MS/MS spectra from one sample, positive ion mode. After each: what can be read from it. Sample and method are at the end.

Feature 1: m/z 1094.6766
1094.6737 999 C58H92N7O13+ precursor
1076.6587 93
1077.6702 33 C58H91N7O12+•
739.4574 31 C47H63O7+
740.4575 31
427.2323 30 C22H35O8+
Result: Ion formula probably C58H92N7O13+. A better scan would help confirm this. RT 6.5 min.
Possible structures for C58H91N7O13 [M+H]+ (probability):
CNCC(CC(c1c[nH]cn1)C1NC(=O)C2(CCCC2)C1CC1C(O)C(OC2OCC(O)C(O)C2O)C(C)(CO)C2CCC3(C)C(CC=C4C5CC(C)(CO)CCC5(C(=O)O)C(CO)C(Cc5cnc[nH]5)C43C)C12C)C(N)O 0.11
not listed 0.89

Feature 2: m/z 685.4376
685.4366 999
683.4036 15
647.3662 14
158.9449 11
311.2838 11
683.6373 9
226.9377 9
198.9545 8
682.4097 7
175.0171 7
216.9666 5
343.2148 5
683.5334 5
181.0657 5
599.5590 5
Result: Ion formula C42H63NaO4P+; adduct and structure open. This ion alone may not settle the call. RT 7.8 min.

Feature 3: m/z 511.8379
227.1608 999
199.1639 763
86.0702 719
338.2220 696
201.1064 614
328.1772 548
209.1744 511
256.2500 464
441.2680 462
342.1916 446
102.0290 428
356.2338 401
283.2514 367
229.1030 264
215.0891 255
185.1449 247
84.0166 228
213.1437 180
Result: Not annotated. RT 6.2 min.

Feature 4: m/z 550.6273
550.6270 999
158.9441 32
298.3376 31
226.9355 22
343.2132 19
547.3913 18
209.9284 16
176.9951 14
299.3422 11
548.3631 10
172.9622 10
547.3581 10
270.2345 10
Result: Reads as inorganic or metal-containing ion. A better scan would help confirm this. RT 8.7 min.

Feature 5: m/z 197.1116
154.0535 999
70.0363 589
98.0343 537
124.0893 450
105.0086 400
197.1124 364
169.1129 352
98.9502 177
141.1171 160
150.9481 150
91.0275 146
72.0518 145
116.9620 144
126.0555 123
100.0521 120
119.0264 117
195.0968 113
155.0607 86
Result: No annotation. RT 4.8 min.

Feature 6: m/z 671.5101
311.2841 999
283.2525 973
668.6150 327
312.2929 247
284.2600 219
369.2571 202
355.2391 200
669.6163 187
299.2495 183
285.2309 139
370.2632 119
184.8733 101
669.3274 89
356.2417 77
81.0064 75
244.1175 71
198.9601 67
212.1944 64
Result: Ion formula probably C38H71O9+. This ion alone may not settle the call. Much of the strong signal is not assigned to this ion. RT 7.0 min.

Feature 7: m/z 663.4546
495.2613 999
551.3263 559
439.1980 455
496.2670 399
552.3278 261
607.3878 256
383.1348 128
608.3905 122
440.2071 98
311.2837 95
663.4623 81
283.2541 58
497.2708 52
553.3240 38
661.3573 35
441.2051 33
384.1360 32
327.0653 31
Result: Ion formula C42H64O4P+; adduct and structure open. A better scan would help confirm this. RT 8.5 min.

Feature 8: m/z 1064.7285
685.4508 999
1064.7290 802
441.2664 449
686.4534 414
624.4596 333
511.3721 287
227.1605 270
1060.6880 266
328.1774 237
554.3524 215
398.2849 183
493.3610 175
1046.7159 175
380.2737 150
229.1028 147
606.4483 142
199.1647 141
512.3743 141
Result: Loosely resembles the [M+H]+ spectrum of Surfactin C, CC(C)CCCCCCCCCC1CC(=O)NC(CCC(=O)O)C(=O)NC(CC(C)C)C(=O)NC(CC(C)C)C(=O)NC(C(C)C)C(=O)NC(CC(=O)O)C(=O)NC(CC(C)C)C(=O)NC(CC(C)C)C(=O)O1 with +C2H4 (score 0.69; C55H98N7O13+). Mass differences fit H2O to 1046.7159. RT 6.6 min.

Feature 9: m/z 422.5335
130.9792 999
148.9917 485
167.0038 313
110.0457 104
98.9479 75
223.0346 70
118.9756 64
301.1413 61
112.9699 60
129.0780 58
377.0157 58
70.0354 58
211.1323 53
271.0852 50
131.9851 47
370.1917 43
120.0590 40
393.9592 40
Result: Reads as inorganic or metal-containing ion. RT 5.1 min.

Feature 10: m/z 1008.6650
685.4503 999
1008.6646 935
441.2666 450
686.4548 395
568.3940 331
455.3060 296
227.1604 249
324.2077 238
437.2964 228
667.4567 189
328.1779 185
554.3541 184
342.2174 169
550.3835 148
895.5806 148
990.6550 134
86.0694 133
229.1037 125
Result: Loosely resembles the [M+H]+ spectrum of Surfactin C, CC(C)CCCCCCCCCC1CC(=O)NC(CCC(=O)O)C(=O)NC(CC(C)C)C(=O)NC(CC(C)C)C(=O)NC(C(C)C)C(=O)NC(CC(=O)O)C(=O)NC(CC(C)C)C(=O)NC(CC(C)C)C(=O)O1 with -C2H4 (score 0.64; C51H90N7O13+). Mass differences fit H2O to 990.6550. RT 5.9 min.

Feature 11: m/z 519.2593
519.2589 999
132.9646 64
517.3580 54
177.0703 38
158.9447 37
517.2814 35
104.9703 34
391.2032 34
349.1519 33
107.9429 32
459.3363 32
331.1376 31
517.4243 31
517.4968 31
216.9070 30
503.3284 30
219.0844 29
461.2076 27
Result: Ion formula probably C27H34F3N4O3+. A better scan would help confirm this. RT 8.1 min.

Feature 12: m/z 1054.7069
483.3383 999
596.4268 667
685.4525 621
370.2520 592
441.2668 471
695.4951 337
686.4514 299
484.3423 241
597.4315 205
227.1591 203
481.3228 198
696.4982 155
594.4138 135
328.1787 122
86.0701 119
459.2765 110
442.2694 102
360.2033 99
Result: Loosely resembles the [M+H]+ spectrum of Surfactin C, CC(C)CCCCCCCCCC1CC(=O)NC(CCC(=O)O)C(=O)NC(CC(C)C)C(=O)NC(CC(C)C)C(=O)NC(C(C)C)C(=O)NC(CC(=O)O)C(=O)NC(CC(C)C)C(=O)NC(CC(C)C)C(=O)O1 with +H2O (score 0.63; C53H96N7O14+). RT 5.8 min.

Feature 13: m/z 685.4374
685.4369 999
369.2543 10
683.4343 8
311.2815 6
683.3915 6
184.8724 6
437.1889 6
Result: Ion formula probably C37H67O7P2+. A better scan would help confirm this. RT 7.2 min.

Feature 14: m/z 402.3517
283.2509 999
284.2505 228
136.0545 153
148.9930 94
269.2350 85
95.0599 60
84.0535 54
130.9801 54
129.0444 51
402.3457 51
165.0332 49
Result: Low-mass fragments fit 129.0444 C8H5N2+, 95.0599 C5H7N2+. RT 5.4 min.

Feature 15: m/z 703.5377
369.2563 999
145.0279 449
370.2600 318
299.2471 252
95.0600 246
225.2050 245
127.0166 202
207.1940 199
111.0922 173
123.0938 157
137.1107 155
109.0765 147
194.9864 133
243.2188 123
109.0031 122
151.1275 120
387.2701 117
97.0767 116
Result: Low-mass fragments fit 111.0922 C6H11N2+, 109.0765 C6H9N2+, 95.0600 C5H7N2+. RT 7.1 min.

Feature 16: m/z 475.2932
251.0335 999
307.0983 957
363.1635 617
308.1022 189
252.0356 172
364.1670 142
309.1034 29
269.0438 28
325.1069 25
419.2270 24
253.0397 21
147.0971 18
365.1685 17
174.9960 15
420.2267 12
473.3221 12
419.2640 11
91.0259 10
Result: Ion formula probably C26H35N8O+. This ion alone may not settle the call. Much of the strong signal is not assigned to this ion. RT 5.7 min.

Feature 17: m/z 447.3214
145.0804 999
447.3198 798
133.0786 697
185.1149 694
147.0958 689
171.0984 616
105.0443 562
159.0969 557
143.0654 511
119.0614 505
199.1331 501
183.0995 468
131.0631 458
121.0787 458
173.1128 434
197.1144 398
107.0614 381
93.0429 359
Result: Low-mass fragments fit 105.0443 C6H5N2+. RT 5.4 min.

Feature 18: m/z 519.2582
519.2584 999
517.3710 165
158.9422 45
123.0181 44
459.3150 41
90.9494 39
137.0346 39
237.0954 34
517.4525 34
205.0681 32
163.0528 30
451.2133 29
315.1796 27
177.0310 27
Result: Ion formula C27H34F3N4O3+; adduct and structure open. A better scan would help confirm this. RT 8.9 min.

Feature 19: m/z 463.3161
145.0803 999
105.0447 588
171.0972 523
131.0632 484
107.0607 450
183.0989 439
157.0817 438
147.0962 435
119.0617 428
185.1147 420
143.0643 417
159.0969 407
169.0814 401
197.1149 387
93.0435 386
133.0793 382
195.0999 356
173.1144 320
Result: Low-mass fragments fit 107.0607 C6H7N2+, 105.0447 C6H5N2+. RT 4.9 min.

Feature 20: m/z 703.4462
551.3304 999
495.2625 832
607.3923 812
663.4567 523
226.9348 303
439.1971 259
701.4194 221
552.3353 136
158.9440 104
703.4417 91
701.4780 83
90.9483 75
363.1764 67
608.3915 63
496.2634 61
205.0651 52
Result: Ion formula probably C42H65NaO5P+. RT 8.5 min.

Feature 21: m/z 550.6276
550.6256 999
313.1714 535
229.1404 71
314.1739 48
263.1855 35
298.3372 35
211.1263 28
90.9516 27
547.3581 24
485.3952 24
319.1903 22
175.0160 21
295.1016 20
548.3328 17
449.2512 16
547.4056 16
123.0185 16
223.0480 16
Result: Reads as inorganic or metal-containing ion. A better scan would help confirm this. RT 7.4 min.

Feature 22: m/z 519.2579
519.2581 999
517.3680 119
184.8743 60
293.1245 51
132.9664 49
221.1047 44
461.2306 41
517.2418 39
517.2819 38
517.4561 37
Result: Ion formula probably C27H34F3N4O3+. A better scan would help confirm this. RT 7.6 min.

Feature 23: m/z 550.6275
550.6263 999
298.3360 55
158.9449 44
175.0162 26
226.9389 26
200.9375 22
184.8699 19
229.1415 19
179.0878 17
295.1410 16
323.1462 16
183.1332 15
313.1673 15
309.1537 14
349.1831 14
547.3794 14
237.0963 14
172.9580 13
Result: Reads as inorganic or metal-containing ion. A better scan would help confirm this. RT 8.1 min.

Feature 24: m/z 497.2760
497.2730 999 C27H37N4O5+ precursor
441.2121 477 C23H29N4O5+
132.0790 477
230.0544 461
311.2848 367
212.0424 337 C8H8N2O5+•
150.0913 314 C9H12NO+
442.2092 102
155.0619 100
416.3669 90
86.0719 59 C3H8N3+
232.0519 57
495.3031 53
279.1424 52
88.0841 50
Result: Ion formula probably C27H37N4O5+. A better scan would help confirm this. RT 5.7 min.

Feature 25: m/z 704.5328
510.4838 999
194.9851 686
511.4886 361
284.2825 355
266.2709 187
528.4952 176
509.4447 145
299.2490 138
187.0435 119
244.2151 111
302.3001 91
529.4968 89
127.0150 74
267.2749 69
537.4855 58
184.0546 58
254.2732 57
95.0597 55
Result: Ion formula probably C38H74NO10+. This ion alone may not settle the call. RT 6.7 min.

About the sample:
Source given for the study: Skin microbe isolates
Acquired on: impact HD
Material: culture extract of skin isolate
Setting: human skin isolate
Medium: TSB
Extract: SPE HLB, 100% MeOH elution
Project: Human Skin Microbiome Isolates
MassIVE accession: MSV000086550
